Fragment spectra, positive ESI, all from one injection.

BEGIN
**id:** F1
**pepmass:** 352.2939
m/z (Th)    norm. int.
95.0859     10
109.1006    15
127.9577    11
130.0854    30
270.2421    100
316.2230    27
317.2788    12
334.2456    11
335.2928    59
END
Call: Best ion formula, uncertain: C20H38N3O2+. This scan alone may not settle the call. (p = 0.76). tR 701 s.
Peak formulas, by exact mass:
  95.0859 = C7H11+
  109.1006 = C8H13+
  130.0854 = C6H12NO2+
  270.2421 = C16H32NO2+ (C4H6N2 lost)
  335.2928 = C20H37N3O+•

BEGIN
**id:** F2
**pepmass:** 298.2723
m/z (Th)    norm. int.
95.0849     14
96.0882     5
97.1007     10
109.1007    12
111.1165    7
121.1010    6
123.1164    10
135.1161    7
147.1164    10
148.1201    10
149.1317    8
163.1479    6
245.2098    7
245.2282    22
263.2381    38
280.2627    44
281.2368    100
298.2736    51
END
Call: Composition C18H36NO2+; not identified further. tR 721 s.

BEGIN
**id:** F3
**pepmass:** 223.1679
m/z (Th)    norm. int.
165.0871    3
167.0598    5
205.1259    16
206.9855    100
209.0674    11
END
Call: Likely siloxane background ion. This scan alone may not settle the call. (p = 0.93). tR 731 s.

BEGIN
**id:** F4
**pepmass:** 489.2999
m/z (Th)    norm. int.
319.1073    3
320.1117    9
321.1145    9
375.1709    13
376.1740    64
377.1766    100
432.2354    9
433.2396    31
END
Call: Best ion formula, uncertain: C29H44O4P+. The selected precursor is its M+2 isotope peak. tR 738 s.

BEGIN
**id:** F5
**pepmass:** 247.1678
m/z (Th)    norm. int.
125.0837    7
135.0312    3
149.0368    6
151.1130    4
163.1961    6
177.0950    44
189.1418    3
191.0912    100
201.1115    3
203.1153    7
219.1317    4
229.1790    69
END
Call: Composition C16H23O2+; not identified further. This scan alone may not settle the call. Some main peaks are unassigned, so the spectrum may be mixed. tR 749 s.

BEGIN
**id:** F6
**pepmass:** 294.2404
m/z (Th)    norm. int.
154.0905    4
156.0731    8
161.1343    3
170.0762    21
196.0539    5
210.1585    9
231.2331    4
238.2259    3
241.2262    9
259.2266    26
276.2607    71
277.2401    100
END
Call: Best ion formula, uncertain: C18H32NO2+. Some main peaks are unassigned, so the spectrum may be mixed. tR 772 s.

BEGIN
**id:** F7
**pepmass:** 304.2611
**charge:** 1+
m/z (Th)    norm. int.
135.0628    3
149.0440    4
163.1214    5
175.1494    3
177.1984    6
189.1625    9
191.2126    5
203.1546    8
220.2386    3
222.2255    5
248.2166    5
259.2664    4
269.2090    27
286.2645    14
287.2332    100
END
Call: Best ion formula, uncertain: C20H34NO+. tR 775 s.

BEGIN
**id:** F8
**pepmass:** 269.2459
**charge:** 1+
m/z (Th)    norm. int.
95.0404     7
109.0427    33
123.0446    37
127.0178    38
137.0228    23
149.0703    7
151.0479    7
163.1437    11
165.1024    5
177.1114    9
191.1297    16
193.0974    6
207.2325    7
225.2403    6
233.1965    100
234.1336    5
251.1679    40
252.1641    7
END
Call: Composition C17H33O2+; not identified further. This scan alone may not settle the call. Some main peaks are unassigned, so the spectrum may be mixed. tR 782 s.

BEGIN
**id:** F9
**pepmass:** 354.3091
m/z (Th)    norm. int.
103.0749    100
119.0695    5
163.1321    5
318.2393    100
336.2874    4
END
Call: Low-mass fragments fit 103.0749 C5H11O2+. tR 784 s.

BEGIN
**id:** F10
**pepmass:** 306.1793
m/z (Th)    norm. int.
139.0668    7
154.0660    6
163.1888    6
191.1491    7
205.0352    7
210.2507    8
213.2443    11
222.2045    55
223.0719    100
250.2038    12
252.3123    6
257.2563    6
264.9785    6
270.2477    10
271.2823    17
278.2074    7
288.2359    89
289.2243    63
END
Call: Best ion formula, uncertain: C16H24N3O3+. This scan alone may not settle the call. tR 796 s.

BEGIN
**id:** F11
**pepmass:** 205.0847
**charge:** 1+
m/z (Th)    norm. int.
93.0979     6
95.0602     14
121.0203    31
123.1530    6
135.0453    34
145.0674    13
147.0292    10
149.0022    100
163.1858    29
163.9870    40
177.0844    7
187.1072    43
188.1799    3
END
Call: Composition C12H13O3+; not identified further. This scan alone may not settle the call. Some main peaks are unassigned, so the spectrum may be mixed. tR 815 s.

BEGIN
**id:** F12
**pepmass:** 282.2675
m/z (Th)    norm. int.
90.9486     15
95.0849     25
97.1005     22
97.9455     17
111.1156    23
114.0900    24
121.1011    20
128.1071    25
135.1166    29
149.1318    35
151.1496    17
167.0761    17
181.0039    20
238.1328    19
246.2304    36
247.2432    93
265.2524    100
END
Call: No confident match or formula. tR 824 s.

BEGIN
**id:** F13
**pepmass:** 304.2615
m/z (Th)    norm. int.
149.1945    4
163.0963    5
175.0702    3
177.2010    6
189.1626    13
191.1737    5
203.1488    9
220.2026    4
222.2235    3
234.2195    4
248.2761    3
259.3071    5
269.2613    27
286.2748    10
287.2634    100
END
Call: Best ion formula, uncertain: C20H34NO+. tR 841 s.

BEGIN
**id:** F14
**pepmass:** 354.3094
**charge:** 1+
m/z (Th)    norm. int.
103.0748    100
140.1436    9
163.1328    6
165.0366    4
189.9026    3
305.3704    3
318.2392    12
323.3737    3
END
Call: Likely siloxane background ion. This scan alone may not settle the call. (p = 0.93). tR 846 s.

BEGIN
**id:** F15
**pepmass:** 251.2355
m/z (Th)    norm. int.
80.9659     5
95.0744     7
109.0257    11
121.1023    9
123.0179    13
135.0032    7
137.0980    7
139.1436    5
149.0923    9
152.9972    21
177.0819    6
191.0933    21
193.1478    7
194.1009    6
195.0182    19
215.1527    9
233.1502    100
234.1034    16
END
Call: Composition C17H31O+; not identified further. This scan alone may not settle the call. Some main peaks are unassigned, so the spectrum may be mixed. tR 850 s.

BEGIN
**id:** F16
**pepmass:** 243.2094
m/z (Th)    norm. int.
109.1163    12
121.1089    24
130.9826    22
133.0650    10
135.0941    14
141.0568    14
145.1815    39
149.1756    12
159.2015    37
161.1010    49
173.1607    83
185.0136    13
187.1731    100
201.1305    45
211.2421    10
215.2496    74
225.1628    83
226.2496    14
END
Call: Composition C18H27+; not identified further. This scan alone may not settle the call. Some main peaks are unassigned, so the spectrum may be mixed. tR 852 s.

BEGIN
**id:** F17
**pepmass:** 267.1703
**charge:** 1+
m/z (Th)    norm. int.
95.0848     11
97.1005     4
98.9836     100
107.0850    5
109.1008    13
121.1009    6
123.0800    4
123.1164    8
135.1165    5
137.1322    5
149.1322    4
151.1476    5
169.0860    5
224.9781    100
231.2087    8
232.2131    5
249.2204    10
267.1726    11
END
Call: Composition C12H28O4P+; not identified further. Likely class: Organic phosphoric acids and derivatives. (p = 0.95). tR 860 s.
Peak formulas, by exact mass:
  95.0848 = C7H11+
  98.9836 = H4O4P+
  107.0850 = C8H11+
  109.1008 = C8H13+
  121.1009 = C9H13+
  123.1164 = C9H15+
  135.1165 = C10H15+
  137.1322 = C10H17+
  151.1476 = C11H19+
  267.1726 = C12H28O4P+ (precursor)

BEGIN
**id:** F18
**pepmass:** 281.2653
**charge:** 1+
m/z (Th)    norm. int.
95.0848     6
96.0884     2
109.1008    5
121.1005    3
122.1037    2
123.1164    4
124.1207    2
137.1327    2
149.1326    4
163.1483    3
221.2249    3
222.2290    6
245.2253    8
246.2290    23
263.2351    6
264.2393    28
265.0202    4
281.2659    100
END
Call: Composition C18H34NO+; not identified further. The selected precursor is its M+1 isotope peak. tR 861 s.

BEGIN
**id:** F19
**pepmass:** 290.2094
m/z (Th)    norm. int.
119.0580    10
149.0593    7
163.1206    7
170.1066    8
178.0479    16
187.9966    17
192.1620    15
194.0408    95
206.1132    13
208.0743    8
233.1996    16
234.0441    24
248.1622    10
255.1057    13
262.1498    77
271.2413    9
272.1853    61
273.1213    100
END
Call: Best ion formula, uncertain: C18H28NO2+. Some main peaks are unassigned, so the spectrum may be mixed. tR 870 s.

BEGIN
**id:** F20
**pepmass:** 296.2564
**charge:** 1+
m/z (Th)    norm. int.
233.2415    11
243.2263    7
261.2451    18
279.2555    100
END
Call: Composition C18H34NO2+; not identified further. This scan alone may not settle the call. (p = 0.98). tR 879 s.
Peak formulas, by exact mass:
  261.2451 = C18H31N+•

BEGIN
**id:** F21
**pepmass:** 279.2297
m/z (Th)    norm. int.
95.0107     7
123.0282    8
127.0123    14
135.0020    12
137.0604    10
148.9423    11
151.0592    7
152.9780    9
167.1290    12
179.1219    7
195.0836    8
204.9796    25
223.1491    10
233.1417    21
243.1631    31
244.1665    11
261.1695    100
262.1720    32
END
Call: Composition C18H31O2+; not identified further. This scan alone may not settle the call. Some main peaks are unassigned, so the spectrum may be mixed. tR 886 s.

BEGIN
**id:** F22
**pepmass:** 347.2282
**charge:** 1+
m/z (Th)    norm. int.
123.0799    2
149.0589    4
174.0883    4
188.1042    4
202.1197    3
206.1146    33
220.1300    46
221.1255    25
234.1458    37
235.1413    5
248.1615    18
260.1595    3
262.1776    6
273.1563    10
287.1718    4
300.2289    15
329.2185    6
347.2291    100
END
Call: Best ion formula, uncertain: C18H32N2NaO3+. (p = 0.56). tR 891 s.
Peak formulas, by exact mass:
  123.0799 = C8H11O+
  149.0589 = C9H9O2+
  174.0883 = C9H13NNaO+
  188.1042 = C10H15NNaO+
  202.1197 = C11H17NNaO+
  206.1146 = C10H17NNaO2+
  220.1300 = C11H19NNaO2+
  221.1255 = C10H18N2NaO2+
  234.1458 = C12H21NNaO2+
  235.1413 = C11H20N2NaO2+
  248.1615 = C13H23NNaO2+ (C5H9NO lost)
  262.1776 = C14H25NNaO2+ (C4H7NO lost)
  273.1563 = C14H22N2NaO2+ (C4H10O lost)
  287.1718 = C15H24N2NaO2+ (C3H8O lost)
  329.2185 = C18H30N2NaO2+ (H2O lost)
  347.2291 = C18H32N2NaO3+ (precursor)

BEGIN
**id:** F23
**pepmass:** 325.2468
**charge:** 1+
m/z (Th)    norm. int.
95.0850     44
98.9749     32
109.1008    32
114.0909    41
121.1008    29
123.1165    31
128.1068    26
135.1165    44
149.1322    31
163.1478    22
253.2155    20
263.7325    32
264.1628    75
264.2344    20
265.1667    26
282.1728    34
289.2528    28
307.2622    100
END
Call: Best ion formula, uncertain: C18H33N2O3+. This scan alone may not settle the call. (p = 0.78). tR 903 s.
Peak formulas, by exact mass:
  95.0850 = C7H11+
  109.1008 = C8H13+
  114.0909 = C6H12NO+
  121.1008 = C9H13+
  123.1165 = C9H15+
  128.1068 = C7H14NO+
  135.1165 = C10H15+
  149.1322 = C11H17+
  163.1478 = C12H19+
  253.2155 = C16H29O2+ (C2H4N2O lost)

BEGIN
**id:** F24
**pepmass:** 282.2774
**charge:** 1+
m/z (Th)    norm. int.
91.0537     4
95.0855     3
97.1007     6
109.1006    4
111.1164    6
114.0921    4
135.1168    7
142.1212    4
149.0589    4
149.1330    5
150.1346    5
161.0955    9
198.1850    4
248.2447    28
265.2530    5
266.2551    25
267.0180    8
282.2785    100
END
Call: Best ion formula, uncertain: C18H36NO+. tR 907 s.

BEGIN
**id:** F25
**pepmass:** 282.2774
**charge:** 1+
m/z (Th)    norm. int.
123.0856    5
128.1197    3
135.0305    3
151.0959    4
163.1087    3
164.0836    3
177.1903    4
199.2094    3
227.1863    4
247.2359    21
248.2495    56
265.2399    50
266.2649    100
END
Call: Best ion formula, uncertain: C18H36NO+. Some main peaks are unassigned, so the spectrum may be mixed. tR 908 s.

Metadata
Source: Homo sapiens
Acquired on: LTQ Orbitrap Velos
Sample: treatment: mock infection; method: lipidomics, positive mode; time: 7 hours; material: Calu-3 2B4 cells
Dataset: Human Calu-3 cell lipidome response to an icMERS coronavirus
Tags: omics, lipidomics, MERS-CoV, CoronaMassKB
